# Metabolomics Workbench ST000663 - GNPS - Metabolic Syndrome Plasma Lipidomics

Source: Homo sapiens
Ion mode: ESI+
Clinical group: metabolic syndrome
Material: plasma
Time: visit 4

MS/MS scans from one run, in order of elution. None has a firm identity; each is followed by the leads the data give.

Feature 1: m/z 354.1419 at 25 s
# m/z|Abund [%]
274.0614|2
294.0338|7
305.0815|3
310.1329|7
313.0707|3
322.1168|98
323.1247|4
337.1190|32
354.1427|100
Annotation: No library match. Candidate ion formulas, none certain: C15H26NNaO5P+ 0.76; C17H22F2N3OS+ 0.16. Top candidate: [M+Na]+ of C15H26NO5P. If C15H26NNaO5P+: peaks explained: 337.1190 C15H23NaO5P+, 322.1168 C14H22NNaO4P+. Mass differences fit CH4O to 322.1168.

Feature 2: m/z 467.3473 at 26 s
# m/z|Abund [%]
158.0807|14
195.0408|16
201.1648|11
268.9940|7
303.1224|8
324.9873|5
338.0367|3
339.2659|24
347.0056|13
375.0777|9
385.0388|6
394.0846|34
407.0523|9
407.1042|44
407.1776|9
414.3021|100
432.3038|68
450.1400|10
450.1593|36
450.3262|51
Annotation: Tentatively Glycoursodeoxycholic acid, CC(CCC(=O)NCC(=O)O)C1CCC2C3C(O)CC4CC(O)CCC4(C)C3CCC12C or a related isomer (C26H43NO5, [M+NH4]+).

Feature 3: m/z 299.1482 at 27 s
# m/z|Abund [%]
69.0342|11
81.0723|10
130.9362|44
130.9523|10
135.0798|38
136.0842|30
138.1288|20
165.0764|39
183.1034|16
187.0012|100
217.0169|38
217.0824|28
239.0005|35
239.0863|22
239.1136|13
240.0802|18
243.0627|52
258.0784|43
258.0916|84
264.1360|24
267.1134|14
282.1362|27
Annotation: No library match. Formula: undetermined. By mass alone: 138.1288 C9H16N+, 69.0342 C4H5O+.

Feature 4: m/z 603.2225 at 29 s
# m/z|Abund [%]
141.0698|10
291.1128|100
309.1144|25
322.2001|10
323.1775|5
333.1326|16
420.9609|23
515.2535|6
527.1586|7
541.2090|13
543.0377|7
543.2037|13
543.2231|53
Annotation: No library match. Formula: undetermined. Mass differences fit C2H4O2 to 543.2037. By mass alone: 141.0698 C11H9+.

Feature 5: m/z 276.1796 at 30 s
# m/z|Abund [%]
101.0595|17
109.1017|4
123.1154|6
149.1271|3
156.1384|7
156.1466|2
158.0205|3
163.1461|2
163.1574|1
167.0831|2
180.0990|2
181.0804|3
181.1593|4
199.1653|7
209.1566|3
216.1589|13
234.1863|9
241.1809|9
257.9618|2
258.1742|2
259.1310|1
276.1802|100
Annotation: Best ion formula, uncertain: C13H26NO5+.

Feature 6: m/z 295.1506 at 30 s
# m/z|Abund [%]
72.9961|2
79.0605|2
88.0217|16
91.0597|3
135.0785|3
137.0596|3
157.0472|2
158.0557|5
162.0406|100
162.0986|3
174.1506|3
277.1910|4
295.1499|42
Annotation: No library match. Formula: undetermined.

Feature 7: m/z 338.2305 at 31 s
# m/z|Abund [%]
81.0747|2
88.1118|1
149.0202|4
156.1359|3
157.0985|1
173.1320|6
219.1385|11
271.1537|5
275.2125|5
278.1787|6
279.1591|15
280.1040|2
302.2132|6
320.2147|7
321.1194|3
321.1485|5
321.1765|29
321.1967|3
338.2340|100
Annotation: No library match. Formula: undetermined. Mass differences fit C3H9N to 279.1591. By mass alone: 173.1320 C13H17+.

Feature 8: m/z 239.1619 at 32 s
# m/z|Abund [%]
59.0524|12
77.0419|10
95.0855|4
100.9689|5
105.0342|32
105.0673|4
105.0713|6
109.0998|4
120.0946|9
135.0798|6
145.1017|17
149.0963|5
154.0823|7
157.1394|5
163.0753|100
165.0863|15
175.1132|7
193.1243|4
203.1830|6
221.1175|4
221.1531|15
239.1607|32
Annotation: Best ion formula, uncertain: C14H23O3+. This spectrum alone may not be enough to confirm it.

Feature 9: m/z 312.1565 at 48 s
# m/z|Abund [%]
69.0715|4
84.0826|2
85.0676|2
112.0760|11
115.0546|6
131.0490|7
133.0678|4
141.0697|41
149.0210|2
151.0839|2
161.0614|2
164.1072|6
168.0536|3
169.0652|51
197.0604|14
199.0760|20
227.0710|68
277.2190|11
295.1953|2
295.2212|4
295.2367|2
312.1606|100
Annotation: Likely Piperettine, O=C(C=CC=CC=Cc1ccc2c(c1)OCO2)N1CCCCC1 (C19H21NO3, [M+H]+). Confidence 0.71.
Fragment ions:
- m/z 112.0760 C6H10NO+
- m/z 115.0546 C9H7+
- m/z 131.0490 C9H7O+
- m/z 141.0697 C11H9+
- m/z 164.1072 C10H14NO+
- m/z 169.0652 C12H9O+
- m/z 197.0604 C13H9O2+
- m/z 199.0760 C13H11O2+
- m/z 227.0710 C14H11O3+ (loss of C5H11N)
- m/z 312.1606 C19H22NO3+ (precursor)
Structure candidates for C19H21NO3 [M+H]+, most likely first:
- Piperettine, O=C(C=CC=CC=Cc1ccc2c(c1)OCO2)N1CCCCC1 0.71
- other 0.29

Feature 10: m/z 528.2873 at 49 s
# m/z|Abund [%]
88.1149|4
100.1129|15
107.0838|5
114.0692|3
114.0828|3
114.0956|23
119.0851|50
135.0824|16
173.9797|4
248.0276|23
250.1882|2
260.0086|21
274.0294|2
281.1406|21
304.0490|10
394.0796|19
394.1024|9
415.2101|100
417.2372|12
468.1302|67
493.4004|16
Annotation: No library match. Formula: undetermined. By mass alone: 119.0851 C9H11+, 100.1129 C6H14N+.

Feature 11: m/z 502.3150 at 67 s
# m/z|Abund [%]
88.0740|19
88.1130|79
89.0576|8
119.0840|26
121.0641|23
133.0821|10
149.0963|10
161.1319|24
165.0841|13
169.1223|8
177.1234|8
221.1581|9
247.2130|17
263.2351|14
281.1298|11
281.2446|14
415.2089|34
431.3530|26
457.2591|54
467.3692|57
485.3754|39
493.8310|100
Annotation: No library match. Formula: undetermined. Mass differences fit C2H7N to 457.2591. By mass alone: 161.1319 C12H17+, 88.1130 C5H14N+.

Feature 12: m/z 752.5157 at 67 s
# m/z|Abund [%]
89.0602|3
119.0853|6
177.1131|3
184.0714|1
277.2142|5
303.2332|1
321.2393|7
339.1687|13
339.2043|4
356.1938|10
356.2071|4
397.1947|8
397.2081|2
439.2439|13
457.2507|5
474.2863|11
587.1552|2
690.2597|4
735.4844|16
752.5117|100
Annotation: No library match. Formula: undetermined. By mass alone: 119.0853 C9H11+, 89.0602 C4H9O2+.

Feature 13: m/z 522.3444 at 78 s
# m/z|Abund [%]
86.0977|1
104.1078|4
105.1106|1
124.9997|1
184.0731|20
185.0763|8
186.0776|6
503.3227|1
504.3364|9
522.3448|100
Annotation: Probably LPC 18:2, C26H50NO7P, as [M+H]+. What was isolated is the M+2 isotope of that ion. Confidence 0.82.

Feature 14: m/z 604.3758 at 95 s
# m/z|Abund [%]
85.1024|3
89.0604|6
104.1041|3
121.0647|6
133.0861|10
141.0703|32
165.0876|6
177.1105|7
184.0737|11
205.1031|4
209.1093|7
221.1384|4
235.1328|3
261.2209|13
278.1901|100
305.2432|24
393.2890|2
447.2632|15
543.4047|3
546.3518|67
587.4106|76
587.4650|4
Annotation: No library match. Formula: undetermined. By mass alone: 141.0703 C11H9+, 89.0604 C4H9O2+.

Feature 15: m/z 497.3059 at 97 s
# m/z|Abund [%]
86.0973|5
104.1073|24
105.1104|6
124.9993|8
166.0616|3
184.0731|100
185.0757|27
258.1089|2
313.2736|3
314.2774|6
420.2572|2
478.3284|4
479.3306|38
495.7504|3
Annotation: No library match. Formula: undetermined. By mass alone: 104.1073 C5H14NO+, 86.0973 C5H12N+.

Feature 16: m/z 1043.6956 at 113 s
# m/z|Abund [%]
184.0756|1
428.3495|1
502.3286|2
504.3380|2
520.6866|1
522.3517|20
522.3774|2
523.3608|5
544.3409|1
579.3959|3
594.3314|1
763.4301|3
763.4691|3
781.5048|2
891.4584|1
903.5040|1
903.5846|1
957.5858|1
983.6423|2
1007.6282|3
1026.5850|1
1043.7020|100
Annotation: Composition C52H105N2O14P2+; not identified further. This ion alone may not settle the call.

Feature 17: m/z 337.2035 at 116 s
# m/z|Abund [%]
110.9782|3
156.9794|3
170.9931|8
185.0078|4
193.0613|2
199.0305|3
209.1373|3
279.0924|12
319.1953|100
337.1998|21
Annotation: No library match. Candidate ion formulas, none certain: C16H33O5S+ 0.26; C19H30ClN2O+ 0.12. Mass differences fit H2O to 319.1953.

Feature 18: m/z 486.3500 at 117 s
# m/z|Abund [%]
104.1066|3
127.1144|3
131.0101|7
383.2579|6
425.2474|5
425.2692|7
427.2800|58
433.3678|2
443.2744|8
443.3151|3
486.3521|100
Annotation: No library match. Formula: undetermined. Mass differences fit C3H9N to 427.2800. By mass alone: 104.1066 C5H14NO+.

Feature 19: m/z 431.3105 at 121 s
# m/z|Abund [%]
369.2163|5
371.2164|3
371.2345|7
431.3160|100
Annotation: Best ion formula, uncertain: C25H44NaO4+. This ion alone may not settle the call.

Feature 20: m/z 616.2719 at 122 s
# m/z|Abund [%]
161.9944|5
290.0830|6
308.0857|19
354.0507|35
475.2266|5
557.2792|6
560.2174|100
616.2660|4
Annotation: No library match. Candidate ion formulas, none certain: C27H47NNaO11S+ 0.14.

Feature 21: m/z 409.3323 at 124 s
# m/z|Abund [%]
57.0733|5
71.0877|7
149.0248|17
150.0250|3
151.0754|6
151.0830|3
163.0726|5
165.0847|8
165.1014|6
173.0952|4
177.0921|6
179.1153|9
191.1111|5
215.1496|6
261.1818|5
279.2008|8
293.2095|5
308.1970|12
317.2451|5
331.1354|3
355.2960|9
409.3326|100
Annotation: Best ion formula, uncertain: C25H45O4+. A better scan would help confirm this.

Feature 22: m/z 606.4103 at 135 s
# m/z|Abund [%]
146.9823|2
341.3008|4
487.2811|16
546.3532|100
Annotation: Probably PC 23:1, C31H60NO8P, as [M+H]+. Confidence 0.74.
Fragment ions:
- m/z 546.3532 C28H53NO7P+ (loss of C3H8O)
